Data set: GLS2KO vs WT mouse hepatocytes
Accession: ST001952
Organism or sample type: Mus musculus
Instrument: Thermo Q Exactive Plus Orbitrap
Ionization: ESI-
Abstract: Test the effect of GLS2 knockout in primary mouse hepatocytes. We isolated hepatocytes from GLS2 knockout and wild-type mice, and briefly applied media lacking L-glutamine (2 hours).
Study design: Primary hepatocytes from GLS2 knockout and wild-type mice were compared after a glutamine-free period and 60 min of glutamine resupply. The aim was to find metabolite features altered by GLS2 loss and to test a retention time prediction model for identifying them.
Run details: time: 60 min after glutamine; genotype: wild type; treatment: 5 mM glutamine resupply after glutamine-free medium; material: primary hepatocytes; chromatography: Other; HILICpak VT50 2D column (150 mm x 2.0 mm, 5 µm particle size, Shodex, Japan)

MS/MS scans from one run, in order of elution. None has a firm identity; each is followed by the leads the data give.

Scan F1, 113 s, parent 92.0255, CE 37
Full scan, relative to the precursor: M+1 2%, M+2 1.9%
62.7104 6
64.8737 6
65.0145 100 C3HN2-
81.0050 6
92.0254 22 precursor
Best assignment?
C4H2N3-; most likely C4H3N3 as [M-H]-. No structure assigned. A better scan would help confirm this. Confidence 0.88.
Chance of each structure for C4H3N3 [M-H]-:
- 2-(aminomethylidene)propanedinitrile, N#CC(C#N)=CN: 15%
- none of these: 85%

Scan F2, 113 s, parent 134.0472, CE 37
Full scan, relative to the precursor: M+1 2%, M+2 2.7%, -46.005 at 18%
57.1048 4
73.8183 4
92.0254 7 C4H2N3-
94.4341 4
107.0364 24 C4H3N4-
134.0472 100 precursor
Annotation?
The ion is C5H4N5-. Confidence 1.00.

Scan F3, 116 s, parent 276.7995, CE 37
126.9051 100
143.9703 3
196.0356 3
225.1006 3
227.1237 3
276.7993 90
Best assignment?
Likely inorganic or metal-containing ion. Confidence 0.65.

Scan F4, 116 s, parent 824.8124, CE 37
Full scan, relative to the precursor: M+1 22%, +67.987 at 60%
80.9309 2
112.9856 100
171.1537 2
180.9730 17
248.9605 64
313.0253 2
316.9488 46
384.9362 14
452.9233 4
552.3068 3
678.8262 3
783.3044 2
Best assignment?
Probably not a sample metabolite as such: salt cluster ion, C12H12O24Na9K2-. Confidence 0.88.

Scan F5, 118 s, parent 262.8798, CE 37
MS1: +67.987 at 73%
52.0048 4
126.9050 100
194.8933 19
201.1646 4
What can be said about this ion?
Likely inorganic or metal-containing ion. Confidence 0.65.

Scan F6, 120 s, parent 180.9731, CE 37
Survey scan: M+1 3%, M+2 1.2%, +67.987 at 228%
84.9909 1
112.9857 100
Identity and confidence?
Likely inorganic or metal-containing ion. Confidence 0.80.

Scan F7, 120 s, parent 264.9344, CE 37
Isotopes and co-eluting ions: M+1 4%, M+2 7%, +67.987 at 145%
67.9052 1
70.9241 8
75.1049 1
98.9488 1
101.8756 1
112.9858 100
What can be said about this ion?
Likely inorganic or metal-containing ion. Confidence 0.65.

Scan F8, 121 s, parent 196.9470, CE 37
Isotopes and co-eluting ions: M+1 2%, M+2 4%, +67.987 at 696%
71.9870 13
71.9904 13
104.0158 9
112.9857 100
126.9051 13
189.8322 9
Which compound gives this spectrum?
Likely inorganic or metal-containing ion. Confidence 0.65.

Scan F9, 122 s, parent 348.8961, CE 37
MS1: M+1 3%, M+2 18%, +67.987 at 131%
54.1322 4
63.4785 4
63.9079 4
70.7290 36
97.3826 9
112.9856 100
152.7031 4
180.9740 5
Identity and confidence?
Probably not a sample metabolite as such: salt cluster ion, C5H3O8F3NaK2-. Confidence 0.91.

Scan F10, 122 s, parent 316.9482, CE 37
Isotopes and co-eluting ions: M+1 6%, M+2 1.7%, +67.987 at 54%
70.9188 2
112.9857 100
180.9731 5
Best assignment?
Likely inorganic or metal-containing ion. A better scan would help confirm this. Confidence 0.78.

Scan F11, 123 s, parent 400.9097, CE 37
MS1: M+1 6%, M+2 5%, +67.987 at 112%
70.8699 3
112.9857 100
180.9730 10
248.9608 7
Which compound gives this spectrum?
Probably not a sample metabolite as such: salt cluster ion, C6O6F9NaK-. Confidence 0.94.

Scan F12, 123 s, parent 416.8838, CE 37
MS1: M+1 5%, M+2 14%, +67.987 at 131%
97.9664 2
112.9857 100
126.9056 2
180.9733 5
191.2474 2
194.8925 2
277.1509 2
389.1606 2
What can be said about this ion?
Likely inorganic or metal-containing ion. Confidence 0.80.

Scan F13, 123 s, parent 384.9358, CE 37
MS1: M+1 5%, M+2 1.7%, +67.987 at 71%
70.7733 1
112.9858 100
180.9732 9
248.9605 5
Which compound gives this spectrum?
Probably not a sample metabolite as such: salt cluster ion, C6O6F9Na2-. Confidence 0.96.

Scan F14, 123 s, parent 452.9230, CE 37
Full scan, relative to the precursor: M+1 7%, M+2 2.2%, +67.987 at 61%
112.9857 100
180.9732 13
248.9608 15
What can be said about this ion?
Likely inorganic or metal-containing ion. Confidence 0.80.

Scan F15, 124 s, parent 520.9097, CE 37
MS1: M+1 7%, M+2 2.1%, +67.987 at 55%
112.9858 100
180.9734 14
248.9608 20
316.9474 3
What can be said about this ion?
Likely inorganic or metal-containing ion. Confidence 0.80.

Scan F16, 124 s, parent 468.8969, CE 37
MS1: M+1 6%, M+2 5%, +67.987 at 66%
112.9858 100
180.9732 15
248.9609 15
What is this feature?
Probably not a sample metabolite as such: salt cluster ion, C7H3O10F6Na3K-. Confidence 0.67.

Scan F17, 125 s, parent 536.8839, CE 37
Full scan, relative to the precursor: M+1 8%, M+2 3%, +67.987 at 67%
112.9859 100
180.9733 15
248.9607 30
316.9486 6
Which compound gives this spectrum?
Likely inorganic or metal-containing ion. Confidence 0.80.

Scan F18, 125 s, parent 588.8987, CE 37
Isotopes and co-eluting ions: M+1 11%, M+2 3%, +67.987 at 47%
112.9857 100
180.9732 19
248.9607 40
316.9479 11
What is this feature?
Likely inorganic or metal-containing ion. Confidence 0.80.

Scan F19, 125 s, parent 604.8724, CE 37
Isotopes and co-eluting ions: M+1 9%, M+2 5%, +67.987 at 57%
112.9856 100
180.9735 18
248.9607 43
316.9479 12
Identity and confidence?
Likely inorganic or metal-containing ion. Confidence 0.80.

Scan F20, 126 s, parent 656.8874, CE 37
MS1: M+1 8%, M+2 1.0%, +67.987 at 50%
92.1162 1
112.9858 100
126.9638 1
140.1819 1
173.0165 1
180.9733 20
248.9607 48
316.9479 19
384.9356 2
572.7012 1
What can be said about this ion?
Likely inorganic or metal-containing ion. Confidence 0.80.

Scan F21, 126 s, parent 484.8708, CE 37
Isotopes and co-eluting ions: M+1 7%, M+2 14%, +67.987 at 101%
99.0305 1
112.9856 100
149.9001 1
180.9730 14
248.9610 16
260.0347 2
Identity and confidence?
Probably not a sample metabolite as such: salt cluster ion, C7H7O14Na4K2-. Confidence 0.78.

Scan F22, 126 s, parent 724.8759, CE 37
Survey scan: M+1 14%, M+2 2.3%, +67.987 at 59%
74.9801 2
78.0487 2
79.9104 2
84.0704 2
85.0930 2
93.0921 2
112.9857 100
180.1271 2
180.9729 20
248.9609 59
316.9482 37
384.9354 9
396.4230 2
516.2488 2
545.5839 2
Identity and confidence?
Probably not a sample metabolite as such: salt cluster ion, C11H7O18F6Na8-. Confidence 0.87.

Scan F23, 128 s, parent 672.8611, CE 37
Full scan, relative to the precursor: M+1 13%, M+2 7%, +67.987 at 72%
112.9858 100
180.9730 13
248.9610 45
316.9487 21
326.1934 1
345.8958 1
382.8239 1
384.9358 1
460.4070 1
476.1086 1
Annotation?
Likely inorganic or metal-containing ion. Confidence 0.80.

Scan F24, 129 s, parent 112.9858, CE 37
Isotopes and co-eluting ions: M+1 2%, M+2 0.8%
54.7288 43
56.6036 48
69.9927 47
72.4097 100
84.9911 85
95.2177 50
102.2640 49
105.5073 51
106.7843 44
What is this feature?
The ion is C2F3O2-. A better scan would help confirm this. Some main peaks are unassigned, so the spectrum may be mixed.

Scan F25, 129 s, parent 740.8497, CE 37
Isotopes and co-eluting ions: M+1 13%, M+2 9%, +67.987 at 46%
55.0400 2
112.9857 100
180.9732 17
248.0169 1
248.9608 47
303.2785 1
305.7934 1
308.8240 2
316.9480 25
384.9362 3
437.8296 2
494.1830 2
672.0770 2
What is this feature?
Probably not a sample metabolite as such: salt cluster ion, C11H11O22Na9K-. Confidence 0.82.
